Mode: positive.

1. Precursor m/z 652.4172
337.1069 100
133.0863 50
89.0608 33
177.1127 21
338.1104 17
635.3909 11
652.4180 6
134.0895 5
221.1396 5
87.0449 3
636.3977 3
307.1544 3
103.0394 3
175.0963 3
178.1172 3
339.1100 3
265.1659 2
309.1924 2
Ion formula C28H62NO15+; adduct and structure open. Elutes at 3.5 min.

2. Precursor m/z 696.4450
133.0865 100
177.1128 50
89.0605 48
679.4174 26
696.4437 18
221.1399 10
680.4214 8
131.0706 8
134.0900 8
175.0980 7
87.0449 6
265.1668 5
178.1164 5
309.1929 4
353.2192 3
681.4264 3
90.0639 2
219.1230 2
Tentatively HO-PEG15-OH, OCCOCCOCCOCCOCCOCCOCCOCCOCCOCCOCCOCCOCCOCCOCCO (C30H62O16, [M+NH4]+). This scan alone may not settle the call. Estimated probability 0.53. Elutes at 3.5 min.
Assigned peaks: 87.0449 C4H7O2+; 89.0605 C4H9O2+; 131.0706 C6H11O3+; 133.0865 C6H13O3+; 175.0980 C8H15O4+; 177.1128 C8H17O4+; 221.1399 C10H21O5+; 679.4174 C30H63O16+; 696.4437 C30H66NO16+ precursor
Chance of each structure for C30H62O16 [M+NH4]+: HO-PEG15-OH, OCCOCCOCCOCCOCCOCCOCCOCCOCCOCCOCCOCCOCCOCCOCCO: 0.53; other: 0.47

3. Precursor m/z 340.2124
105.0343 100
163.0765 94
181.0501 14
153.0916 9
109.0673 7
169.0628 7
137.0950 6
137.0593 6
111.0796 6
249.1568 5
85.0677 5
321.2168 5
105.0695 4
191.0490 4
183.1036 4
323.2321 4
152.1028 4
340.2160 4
Ranked ion formulas (unconfirmed): C18H30NO5+ (77% of fragment height). If C18H30NO5+: peaks explained: 181.0501 C9H9O4+, 169.0628 C12H9O+, 163.0765 C10H11O2+, 153.0916 C9H13O2+, 137.0950 C9H13O+, 137.0593 C8H9O2+, 111.0796 C7H11O+, 105.0695 C8H9+, 105.0343 C7H5O+. Elutes at 3.6 min.

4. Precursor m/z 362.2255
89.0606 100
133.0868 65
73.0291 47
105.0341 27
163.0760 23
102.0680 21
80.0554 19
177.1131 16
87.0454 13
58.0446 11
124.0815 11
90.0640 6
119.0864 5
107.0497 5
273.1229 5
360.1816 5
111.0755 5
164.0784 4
Low-mass fragments fit 89.0606 C4H9O2+, 87.0454 C4H7O2+, 73.0291 C3H5O2+. Possible markers: 89.0606 (polyethylene glycol unit). Elutes at 3.6 min.

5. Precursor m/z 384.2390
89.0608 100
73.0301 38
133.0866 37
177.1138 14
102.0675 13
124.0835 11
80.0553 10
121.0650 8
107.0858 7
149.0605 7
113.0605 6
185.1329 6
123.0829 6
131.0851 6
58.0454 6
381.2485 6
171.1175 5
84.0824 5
Ranked ion formulas (unconfirmed): C20H34NO6+ (80% of fragment height). If C20H34NO6+: assigned ions: 185.1329 C14H17+, 177.1138 C8H17O4+, 171.1175 C13H15+, 149.0605 C9H9O2+, 133.0866 C6H13O3+, 131.0851 C10H11+, 121.0650 C8H9O+, 113.0605 C6H9O2+, 107.0858 C8H11+, 89.0608 C4H9O2+, 73.0301 C3H5O2+. Elutes at 3.7 min.

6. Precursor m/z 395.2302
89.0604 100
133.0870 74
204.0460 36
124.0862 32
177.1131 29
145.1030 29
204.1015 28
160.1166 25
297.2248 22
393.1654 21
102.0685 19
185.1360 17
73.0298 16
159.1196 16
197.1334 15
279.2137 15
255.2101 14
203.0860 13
Low-mass fragments fit 89.0604 C4H9O2+, 73.0298 C3H5O2+. Possible markers: 89.0604 (polyethylene glycol unit). Elutes at 3.7 min.

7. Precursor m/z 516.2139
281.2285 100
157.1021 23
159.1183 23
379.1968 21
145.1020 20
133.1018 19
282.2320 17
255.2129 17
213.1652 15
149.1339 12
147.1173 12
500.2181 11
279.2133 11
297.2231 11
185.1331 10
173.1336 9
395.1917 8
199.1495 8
Tentative composition C24H38NO7S2+. This scan alone may not settle the call. Estimated probability 0.62. Elutes at 3.7 min.
Assigned peaks: 133.1018 C10H13+; 145.1020 C11H13+; 147.1173 C11H15+; 149.1339 C11H17+; 157.1021 C12H13+; 185.1331 C14H17+

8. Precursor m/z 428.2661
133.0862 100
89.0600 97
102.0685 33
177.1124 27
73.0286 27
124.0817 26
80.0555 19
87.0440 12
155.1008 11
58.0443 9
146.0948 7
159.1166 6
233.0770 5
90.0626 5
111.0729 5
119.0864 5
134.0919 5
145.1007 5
Low-mass fragments fit 89.0600 C4H9O2+, 87.0440 C4H7O2+, 73.0286 C3H5O2+. Possible markers: 89.0600 (polyethylene glycol unit). Elutes at 3.8 min.

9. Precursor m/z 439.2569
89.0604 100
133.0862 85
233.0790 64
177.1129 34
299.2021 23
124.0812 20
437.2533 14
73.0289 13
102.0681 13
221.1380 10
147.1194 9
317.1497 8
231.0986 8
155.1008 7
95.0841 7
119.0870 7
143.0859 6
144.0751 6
Low-mass fragments fit 89.0604 C4H9O2+, 73.0289 C3H5O2+. Possible markers: 89.0604 (polyethylene glycol unit). Elutes at 3.8 min.

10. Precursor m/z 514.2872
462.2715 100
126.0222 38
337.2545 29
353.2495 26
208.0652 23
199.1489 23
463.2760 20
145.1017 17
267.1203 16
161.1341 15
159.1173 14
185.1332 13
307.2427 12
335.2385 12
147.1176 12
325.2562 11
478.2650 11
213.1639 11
Ion formula C26H44NO7S+; adduct and structure open. Class: Steroids and steroid derivatives. Estimated probability 0.97. Elutes at 3.8 min.
Assigned peaks: 126.0222 C2H8NO3S+; 145.1017 C11H13+; 147.1176 C11H15+; 159.1173 C12H15+; 185.1332 C14H17+; 208.0652 C7H14NO4S+; 213.1639 C16H21+; 325.2562 C20H37OS+; 478.2650 C26H40NO5S+

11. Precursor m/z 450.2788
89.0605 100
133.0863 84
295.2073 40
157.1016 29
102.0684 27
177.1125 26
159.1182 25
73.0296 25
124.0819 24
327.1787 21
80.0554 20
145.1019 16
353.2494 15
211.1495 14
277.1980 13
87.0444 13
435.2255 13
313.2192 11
Low-mass fragments fit 89.0605 C4H9O2+, 87.0444 C4H7O2+, 73.0296 C3H5O2+. Possible markers: 89.0605 (polyethylene glycol unit). Elutes at 3.8 min.

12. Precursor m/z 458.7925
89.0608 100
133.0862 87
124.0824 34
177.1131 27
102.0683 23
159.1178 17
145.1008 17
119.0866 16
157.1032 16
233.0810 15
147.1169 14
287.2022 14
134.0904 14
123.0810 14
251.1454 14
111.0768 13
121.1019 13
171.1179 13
Low-mass fragments fit 121.1019 C9H13+, 89.0608 C4H9O2+. Possible markers: 89.0608 (polyethylene glycol unit). Elutes at 3.8 min.

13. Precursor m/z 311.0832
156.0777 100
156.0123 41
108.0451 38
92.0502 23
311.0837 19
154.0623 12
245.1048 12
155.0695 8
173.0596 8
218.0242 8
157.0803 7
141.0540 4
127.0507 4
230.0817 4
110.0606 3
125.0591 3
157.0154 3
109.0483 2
Likely Sulfadimethoxine, COc1cc(NS(=O)(=O)c2ccc(N)cc2)nc(OC)n1 (C12H14N4O4S, [M+H]+). Class: Benzene and substituted derivatives. Estimated probability 0.79. Elutes at 3.9 min.
Assigned peaks: 92.0502 C6H6N+ (piece *c1ccc(N)cc1); 108.0451 C6H6NO+; 127.0507 C5H7N2O2+; 141.0540 C7H9O3+; 155.0695 C8H11O3+; 156.0123 C6H6NO2S+ (piece *S(=O)(=O)c1ccc(N)cc1); 245.1048 C12H13N4O2+; 311.0837 C12H15N4O4S+ precursor
Chance of each structure for C12H14N4O4S [M+H]+: Sulfadimethoxine, COc1cc(NS(=O)(=O)c2ccc(N)cc2)nc(OC)n1: 0.79; sulphamoprine, COc1cc(OC)nc(NS(=O)(=O)c2ccc(N)cc2)n1: 0.09; Sulfadoxine, COc1ncnc(NS(=O)(=O)c2ccc(N)cc2)c1OC: 0.05; other: 0.07

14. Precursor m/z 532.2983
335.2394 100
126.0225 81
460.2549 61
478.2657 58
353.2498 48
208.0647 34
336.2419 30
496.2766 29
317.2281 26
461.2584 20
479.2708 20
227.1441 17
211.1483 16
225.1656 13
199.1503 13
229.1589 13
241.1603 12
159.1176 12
Tentative composition C26H46NO8S+. Estimated probability 0.59. Elutes at 3.9 min.
Assigned peaks: 126.0225 C2H8NO3S+; 159.1176 C12H15+; 199.1503 C12H23S+; 208.0647 C7H14NO4S+; 211.1483 C16H19+; 229.1589 C16H21O+; 460.2549 C26H38NO4S+; 478.2657 C26H40NO5S+; 496.2766 C26H42NO6S+

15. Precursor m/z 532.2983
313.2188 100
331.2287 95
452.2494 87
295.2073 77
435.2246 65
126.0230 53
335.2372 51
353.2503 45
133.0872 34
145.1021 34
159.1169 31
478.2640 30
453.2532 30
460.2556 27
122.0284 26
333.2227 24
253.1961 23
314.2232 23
C26H46NO8S+; most likely C26H45NO8S as [M+H]+. No structure assigned. Class: Steroids and steroid derivatives. This scan alone may not settle the call. Estimated probability 0.88. Elutes at 3.9 min.
Assigned peaks: 122.0284 C3H8NO2S+; 126.0230 C2H8NO3S+; 133.0872 C6H13O3+; 145.1021 C11H13+; 159.1169 C12H15+; 295.2073 C18H31OS+; 313.2188 C18H33O2S+; 435.2246 C24H35O5S+; 452.2494 C24H38NO5S+; 460.2556 C26H38NO4S+; 478.2640 C26H40NO5S+
Chance of each structure for C26H45NO8S [M+H]+: CC(CCC(=O)NCCS(=O)(=O)O)C1CCC2C3C(O)CC4C(O)C(O)CCC4(C)C3CC(O)C12C: 0.07; CC(CCC(=O)NCCS(=O)(=O)O)C1CCC2(O)C3C(O)CC4CC(O)CC(O)C4(C)C3CCC12C: 0.05; CC(CCC(=O)NCCS(=O)(=O)O)C1CCC2C3C(O)C(O)C4CC(O)CCC4(C)C3CC(O)C12C (in silico): 0.03; other: 0.85

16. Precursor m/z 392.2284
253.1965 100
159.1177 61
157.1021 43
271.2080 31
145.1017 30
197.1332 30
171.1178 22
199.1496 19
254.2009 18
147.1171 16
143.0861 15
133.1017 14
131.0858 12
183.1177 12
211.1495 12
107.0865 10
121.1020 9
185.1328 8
Tentative composition C22H34NO3S+. Estimated probability 0.69. Elutes at 4.0 min.
Assigned peaks: 107.0865 C8H11+; 121.1020 C9H13+; 131.0858 C10H11+; 133.1017 C10H13+; 143.0861 C11H11+; 145.1017 C11H13+; 147.1171 C11H15+; 157.1021 C12H13+; 159.1177 C12H15+; 171.1178 C13H15+; 183.1177 C14H15+; 185.1328 C14H17+; 197.1332 C15H17+

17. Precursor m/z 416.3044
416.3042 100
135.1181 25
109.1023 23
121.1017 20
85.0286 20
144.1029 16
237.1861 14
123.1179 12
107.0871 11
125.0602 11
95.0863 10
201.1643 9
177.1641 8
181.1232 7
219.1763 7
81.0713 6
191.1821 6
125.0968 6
C22H42NO6+; most likely C22H41NO6 as [M+H]+. No structure assigned. Estimated probability 0.80. Elutes at 4.1 min.
Assigned peaks: 81.0713 C6H9+; 85.0286 C4H5O2+; 95.0863 C7H11+; 107.0871 C8H11+; 109.1023 C8H13+; 121.1017 C9H13+; 123.1179 C9H15+; 125.0602 C7H9O2+; 125.0968 C8H13O+; 135.1181 C10H15+; 144.1029 C7H14NO2+; 177.1641 C13H21+; 181.1232 C11H17O2+; 201.1643 C15H21+; 219.1763 C15H23O+; 237.1861 C15H25O2+; 416.3042 C22H42NO6+ precursor

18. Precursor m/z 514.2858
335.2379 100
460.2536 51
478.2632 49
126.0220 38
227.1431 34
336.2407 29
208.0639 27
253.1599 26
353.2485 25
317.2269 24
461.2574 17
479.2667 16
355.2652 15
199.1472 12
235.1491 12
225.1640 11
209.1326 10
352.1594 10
Tentatively 7-oxo-taurodeoxycholate, CC(CCC(=O)NCCS(=O)(=O)O)C1CCC2C3C(=O)CC4CC(O)CCC4(C)C3CC(O)C12C (C26H43NO7S, [M+H]+). Class: Steroids and steroid derivatives. Estimated probability 0.52. Elutes at 4.3 min.
Assigned peaks: 126.0220 C2H8NO3S+; 199.1472 C15H19+; 208.0639 C7H14NO4S+; 209.1326 C16H17+; 225.1640 C17H21+; 227.1431 C16H19O+; 352.1594 C18H26NO4S+; 460.2536 C26H38NO4S+; 478.2632 C26H40NO5S+
Chance of each structure for C26H43NO7S [M+H]+: 7-oxo-taurodeoxycholate, CC(CCC(=O)NCCS(=O)(=O)O)C1CCC2C3C(=O)CC4CC(O)CCC4(C)C3CC(O)C12C: 0.52; other: 0.48

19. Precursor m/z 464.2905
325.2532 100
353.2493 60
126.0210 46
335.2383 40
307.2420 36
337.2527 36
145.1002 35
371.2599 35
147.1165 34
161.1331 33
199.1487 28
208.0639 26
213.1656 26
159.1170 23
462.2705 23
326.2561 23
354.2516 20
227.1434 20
Ranked ion formulas (unconfirmed): C28H38N3O3+ (100% of fragment height). Elutes at 4.4 min.

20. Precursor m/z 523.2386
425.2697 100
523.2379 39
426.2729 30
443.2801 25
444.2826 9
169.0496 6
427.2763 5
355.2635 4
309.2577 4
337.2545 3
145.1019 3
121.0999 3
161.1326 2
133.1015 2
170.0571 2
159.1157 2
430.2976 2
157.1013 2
Ranked ion formulas (unconfirmed): C27H41O6P2+ (97% of fragment height). Elutes at 4.4 min.

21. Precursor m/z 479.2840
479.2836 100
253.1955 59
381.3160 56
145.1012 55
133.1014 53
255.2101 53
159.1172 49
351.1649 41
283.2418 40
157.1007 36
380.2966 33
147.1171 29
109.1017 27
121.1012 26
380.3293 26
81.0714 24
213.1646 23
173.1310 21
Low-mass fragments fit 109.1017 C8H13+, 81.0714 C6H9+. Ranked ion formulas (unconfirmed): C27H43O5S+ (91% of fragment height). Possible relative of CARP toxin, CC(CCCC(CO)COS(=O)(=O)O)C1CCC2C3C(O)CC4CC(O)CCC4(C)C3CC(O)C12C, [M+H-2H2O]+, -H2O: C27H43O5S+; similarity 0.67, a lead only. Elutes at 4.4 min.

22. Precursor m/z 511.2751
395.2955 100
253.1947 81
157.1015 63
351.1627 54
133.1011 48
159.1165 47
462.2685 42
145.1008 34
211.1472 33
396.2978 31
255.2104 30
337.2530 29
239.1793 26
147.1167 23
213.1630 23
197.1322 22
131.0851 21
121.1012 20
C27H43O7S+; most likely C27H42O7S as [M+H]+. No structure assigned. Class: Steroids and steroid derivatives. Estimated probability 0.75. Elutes at 4.4 min.
Assigned peaks: 121.1012 C9H13+; 131.0851 C10H11+; 133.1011 C10H13+; 145.1008 C11H13+; 147.1167 C11H15+; 157.1015 C12H13+; 159.1165 C12H15+; 197.1322 C15H17+; 211.1472 C16H19+; 213.1630 C16H21+; 239.1793 C18H23+; 253.1947 C19H25+; 255.2104 C19H27+; 351.1627 C19H27O4S+; 395.2955 C24H43O2S+

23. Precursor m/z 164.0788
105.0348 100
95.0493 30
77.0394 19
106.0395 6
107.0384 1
Ion formula C10H11O2+; adduct and structure open. The selected precursor is its M+1 isotope peak. Estimated probability 0.97. Elutes at 4.4 min.

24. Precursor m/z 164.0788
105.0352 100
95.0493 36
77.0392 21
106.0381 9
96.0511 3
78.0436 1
Ion formula C10H11O2+; adduct and structure open. The selected precursor is its M+1 isotope peak. Estimated probability 0.97. Elutes at 4.5 min.

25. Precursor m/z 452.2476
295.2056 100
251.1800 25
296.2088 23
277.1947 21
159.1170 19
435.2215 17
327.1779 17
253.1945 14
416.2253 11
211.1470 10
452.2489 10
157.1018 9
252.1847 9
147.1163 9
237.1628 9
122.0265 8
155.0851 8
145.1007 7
C24H38NO5S+; most likely C24H37NO5S as [M+H]+. No structure assigned. Class: Steroids and steroid derivatives. Estimated probability 0.75. Elutes at 4.5 min.
Assigned peaks: 122.0265 C3H8NO2S+; 145.1007 C11H13+; 147.1163 C11H15+; 155.0851 C12H11+; 157.1018 C12H13+; 159.1170 C12H15+; 211.1470 C16H19+; 237.1628 C18H21+; 253.1945 C19H25+; 277.1947 C21H25+; 327.1779 C21H27OS+; 416.2253 C24H34NO3S+; 435.2215 C24H35O5S+; 452.2489 C24H38NO5S+ precursor

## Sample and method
Sample origin: Homo sapiens
MS platform: maXis
Preparation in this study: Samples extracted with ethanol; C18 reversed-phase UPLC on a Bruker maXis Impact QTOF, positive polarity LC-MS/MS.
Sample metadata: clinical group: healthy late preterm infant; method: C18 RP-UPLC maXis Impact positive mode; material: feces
